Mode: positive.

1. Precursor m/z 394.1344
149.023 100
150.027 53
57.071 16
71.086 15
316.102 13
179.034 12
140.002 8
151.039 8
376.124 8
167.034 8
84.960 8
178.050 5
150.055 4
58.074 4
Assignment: Likely formula C15H23NO11 ([M+H]+, ion C15H24NO11+). Estimated probability 0.83. Elutes at 1.2 min.
Peak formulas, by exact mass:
  376.124: C15H22NO10+ (H2O lost)
  316.102: C13H18NO8+ (C2H6O3 lost)
  179.034: C9H7O4+
  178.050: C9H8NO3+
  167.034: C8H7O4+
  151.039: C8H7O3+
  150.055: C8H8NO2+
  149.023: C8H5O3+
  71.086: C5H11+
  57.071: C4H9+
Possible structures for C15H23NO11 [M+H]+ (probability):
  CC(=O)NC1C(O)CC(O)(C(=O)O)OC1C(OC(C)=O)C(O)COC(C)=O 0.10
  CC(=O)NC(C(O)CC(=O)C(=O)O)C(O)C(OC(C)=O)C(O)COC(C)=O 0.04
  CC(=O)NC1C(O)CC(O)(C(=O)O)OC1C(O)C(COC(C)=O)OC(C)=O 0.04
  not listed 0.82

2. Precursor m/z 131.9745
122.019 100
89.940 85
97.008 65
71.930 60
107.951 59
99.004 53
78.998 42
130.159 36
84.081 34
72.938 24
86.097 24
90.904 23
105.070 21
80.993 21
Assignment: Formula: undetermined. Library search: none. Elutes at 1.2 min.

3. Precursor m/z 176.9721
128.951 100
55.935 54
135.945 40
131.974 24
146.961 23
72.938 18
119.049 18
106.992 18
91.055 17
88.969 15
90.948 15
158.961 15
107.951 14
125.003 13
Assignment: Likely inorganic or metal-containing ion. Estimated probability 0.80. Elutes at 1.2 min.

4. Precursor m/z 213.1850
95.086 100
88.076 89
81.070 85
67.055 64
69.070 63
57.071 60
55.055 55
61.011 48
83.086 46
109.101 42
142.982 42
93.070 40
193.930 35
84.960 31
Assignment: By mass alone: 109.101 C8H13+, 95.086 C7H11+, 83.086 C6H11+, 81.070 C6H9+. Formula: undetermined. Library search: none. Elutes at 1.1 min.

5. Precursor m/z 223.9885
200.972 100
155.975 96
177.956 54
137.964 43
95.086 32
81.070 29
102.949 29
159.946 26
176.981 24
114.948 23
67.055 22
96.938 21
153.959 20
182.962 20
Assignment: Likely inorganic or metal-containing ion. A better scan would help confirm this. Estimated probability 0.78. Elutes at 1.1 min.

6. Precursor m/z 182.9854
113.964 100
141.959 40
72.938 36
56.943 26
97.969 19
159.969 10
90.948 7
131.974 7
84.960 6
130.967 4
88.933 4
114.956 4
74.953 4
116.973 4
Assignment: Likely inorganic or metal-containing ion. Estimated probability 0.80. Elutes at 1.1 min.

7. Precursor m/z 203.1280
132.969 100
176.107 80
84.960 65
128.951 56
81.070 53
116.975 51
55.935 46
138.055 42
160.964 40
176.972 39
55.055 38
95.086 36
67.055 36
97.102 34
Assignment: By mass alone: 97.102 C7H13+, 95.086 C7H11+, 81.070 C6H9+. Formula: undetermined. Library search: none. Elutes at 1.1 min.

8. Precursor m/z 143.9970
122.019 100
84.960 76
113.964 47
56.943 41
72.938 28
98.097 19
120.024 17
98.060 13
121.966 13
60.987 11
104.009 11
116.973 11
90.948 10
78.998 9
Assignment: Formula: undetermined. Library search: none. Elutes at 1.2 min.

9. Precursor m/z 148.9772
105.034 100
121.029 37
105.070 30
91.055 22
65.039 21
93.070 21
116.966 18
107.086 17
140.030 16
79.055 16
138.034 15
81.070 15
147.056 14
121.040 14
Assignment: Formula: undetermined. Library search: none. Elutes at 1.2 min.

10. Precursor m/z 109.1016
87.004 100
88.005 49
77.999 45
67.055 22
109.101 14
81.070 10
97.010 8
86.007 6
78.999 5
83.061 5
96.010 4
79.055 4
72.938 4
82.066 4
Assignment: Mass differences fit C3H6 to 67.055. By mass alone: 81.070 C6H9+. Formula: undetermined. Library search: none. Elutes at 1.1 min.

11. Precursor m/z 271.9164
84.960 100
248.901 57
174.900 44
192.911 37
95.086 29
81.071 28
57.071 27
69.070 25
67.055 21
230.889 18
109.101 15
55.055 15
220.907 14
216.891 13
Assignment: Likely inorganic or metal-containing ion. Estimated probability 0.80. Elutes at 1.2 min.

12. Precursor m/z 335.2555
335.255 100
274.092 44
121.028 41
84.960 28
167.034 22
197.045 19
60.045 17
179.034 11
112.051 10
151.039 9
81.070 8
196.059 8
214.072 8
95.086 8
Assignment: The ion is C19H36NaO3+. Another ion of the same compound would help confirm this. Elutes at 1.1 min.

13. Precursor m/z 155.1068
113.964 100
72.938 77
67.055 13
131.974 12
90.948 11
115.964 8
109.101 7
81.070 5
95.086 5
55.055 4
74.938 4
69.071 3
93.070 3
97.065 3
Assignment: Likely formula C9H14O2 ([M+H]+, ion C9H15O2+). Much of the strong signal is not assigned to this ion. Elutes at 1.2 min.

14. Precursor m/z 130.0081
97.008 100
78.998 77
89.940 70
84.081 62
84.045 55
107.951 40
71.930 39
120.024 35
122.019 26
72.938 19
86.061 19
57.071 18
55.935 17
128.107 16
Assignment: Formula: undetermined. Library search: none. Elutes at 1.1 min.

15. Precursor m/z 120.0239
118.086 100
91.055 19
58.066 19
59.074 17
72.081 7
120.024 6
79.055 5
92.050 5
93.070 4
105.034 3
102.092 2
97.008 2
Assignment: Formula: undetermined. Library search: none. Elutes at 1.2 min.

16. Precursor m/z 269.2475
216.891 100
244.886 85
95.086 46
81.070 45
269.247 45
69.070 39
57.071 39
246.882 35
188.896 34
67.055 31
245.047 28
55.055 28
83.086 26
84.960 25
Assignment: The ion is C17H33O2+. Estimated probability 0.92. Elutes at 1.1 min.
Peak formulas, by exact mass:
  269.247: precursor
  95.086: C7H11+ (C10H22O2 lost)
  83.086: C6H11+ (C11H22O2 lost)
  81.070: C6H9+ (C11H24O2 lost)
  69.070: C5H9+
  67.055: C5H7+
  57.071: C4H9+
  55.055: C4H7+

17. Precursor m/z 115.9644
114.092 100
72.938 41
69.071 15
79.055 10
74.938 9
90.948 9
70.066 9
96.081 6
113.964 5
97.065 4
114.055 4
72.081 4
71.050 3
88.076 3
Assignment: Formula: undetermined. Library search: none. Elutes at 1.2 min.

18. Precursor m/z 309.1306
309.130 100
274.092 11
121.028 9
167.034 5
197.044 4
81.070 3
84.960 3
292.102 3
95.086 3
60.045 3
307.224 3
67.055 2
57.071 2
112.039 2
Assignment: Tentative composition C11H21N2O8+. Estimated probability 0.80. Elutes at 1.1 min.
Peak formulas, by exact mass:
  309.130: precursor
  292.102: C11H18NO8+ (NH3 lost)
  274.092: C11H16NO7+ (H2O + NH3 lost)
  197.044: C9H9O5+ (C2H12N2O3 lost)
  167.034: C8H7O4+ (C3H14N2O4 lost)
  121.028: C7H5O2+ (C4H16N2O6 lost)
  112.039: C5H6NO2+ (C6H15NO6 lost)
  95.086: C7H11+
  81.070: C6H9+
  67.055: C5H7+
  60.045: C2H6NO+
  57.071: C4H9+
Possible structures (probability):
  5-N-Acetyl-2-deoxy-2,3-didehydro-neuraminic acid, CC(=O)NC1C(O)C=C(C(=O)O)OC1C(O)C(O)CO as [M+NH4]+ 0.09
  CC(=O)NC1C(O)CC(O)(C(=O)O)OC1C(O)C(O)CN as [M+H]+ 0.07
  not listed 0.84

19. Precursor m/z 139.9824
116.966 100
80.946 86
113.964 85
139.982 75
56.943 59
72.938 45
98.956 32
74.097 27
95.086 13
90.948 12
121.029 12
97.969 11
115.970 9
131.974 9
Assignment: Likely inorganic or metal-containing ion. Estimated probability 0.80. Elutes at 1.2 min.

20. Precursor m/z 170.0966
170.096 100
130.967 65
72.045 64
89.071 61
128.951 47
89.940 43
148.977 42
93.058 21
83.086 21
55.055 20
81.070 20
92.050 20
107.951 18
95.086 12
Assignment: Tentative composition C12H12N+. Much of the strong signal is not assigned to this ion. Elutes at 1.2 min.

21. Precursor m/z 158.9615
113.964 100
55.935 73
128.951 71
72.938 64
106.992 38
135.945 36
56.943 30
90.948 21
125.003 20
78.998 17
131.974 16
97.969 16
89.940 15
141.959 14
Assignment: Likely inorganic or metal-containing ion. Estimated probability 0.80. Elutes at 1.1 min.

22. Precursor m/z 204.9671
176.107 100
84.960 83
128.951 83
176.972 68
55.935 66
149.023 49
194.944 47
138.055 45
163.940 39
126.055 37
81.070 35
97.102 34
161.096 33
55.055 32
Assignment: Likely inorganic or metal-containing ion. A better scan would help confirm this. Estimated probability 0.78. Elutes at 1.1 min.

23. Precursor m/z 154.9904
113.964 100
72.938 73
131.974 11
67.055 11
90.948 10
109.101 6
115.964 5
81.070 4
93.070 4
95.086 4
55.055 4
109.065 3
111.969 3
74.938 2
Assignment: Probably not a sample metabolite as such: iron adduct ion, FeC4H7N2O+. Estimated probability 0.94. Elutes at 1.2 min.

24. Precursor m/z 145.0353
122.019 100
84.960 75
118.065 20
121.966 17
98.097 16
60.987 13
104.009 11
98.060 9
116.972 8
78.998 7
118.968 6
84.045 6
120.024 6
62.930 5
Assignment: Formula: undetermined. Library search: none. Elutes at 1.1 min.

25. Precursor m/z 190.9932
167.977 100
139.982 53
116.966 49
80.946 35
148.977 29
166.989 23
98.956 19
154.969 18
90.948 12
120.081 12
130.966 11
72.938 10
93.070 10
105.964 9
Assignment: Likely inorganic or metal-containing ion. Estimated probability 0.65. Elutes at 1.1 min.

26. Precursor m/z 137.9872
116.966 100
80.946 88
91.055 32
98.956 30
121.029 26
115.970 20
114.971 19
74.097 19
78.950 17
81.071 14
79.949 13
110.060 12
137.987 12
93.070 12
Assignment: Likely inorganic or metal-containing ion. A better scan would help confirm this. Estimated probability 0.78. Elutes at 1.2 min.

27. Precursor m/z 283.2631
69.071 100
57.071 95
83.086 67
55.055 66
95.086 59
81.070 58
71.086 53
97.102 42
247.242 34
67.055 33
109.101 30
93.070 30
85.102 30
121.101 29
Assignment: Likely formula C18H34O2 ([M+H]+, ion C18H35O2+). Estimated probability 0.84. Elutes at 1.2 min.
Peak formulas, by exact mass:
  247.242: C18H31+ (2 H2O lost)
  121.101: C9H13+ (C9H22O2 lost)
  109.101: C8H13+ (C10H22O2 lost)
  97.102: C7H13+ (C11H22O2 lost)
  95.086: C7H11+ (C11H24O2 lost)
  93.070: C7H9+ (C11H26O2 lost)
  85.102: C6H13+ (C12H22O2 lost)
  83.086: C6H11+
  81.070: C6H9+
  71.086: C5H11+
  69.071: C5H9+
  67.055: C5H7+
  57.071: C4H9+
  55.055: C4H7+

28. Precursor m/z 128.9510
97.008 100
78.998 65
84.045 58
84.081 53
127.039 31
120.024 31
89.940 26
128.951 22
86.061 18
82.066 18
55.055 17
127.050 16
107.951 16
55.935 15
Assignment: Formula: undetermined. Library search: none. Elutes at 1.2 min.

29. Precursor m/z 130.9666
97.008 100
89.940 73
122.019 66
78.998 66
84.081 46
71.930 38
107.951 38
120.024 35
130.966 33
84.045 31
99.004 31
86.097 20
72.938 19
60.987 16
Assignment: Probably not a sample metabolite as such: iron adduct ion, FeC2H5NO2+. A better scan would help confirm this. Estimated probability 0.95. Elutes at 1.2 min.

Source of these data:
Species: Mus musculus
Mass spectrometer: Q Exactive
Study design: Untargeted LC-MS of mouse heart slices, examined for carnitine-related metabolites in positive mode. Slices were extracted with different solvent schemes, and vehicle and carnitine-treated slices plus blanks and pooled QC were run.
Run details: method: C8 column, positive mode, Q Exactive; run type: standard
Data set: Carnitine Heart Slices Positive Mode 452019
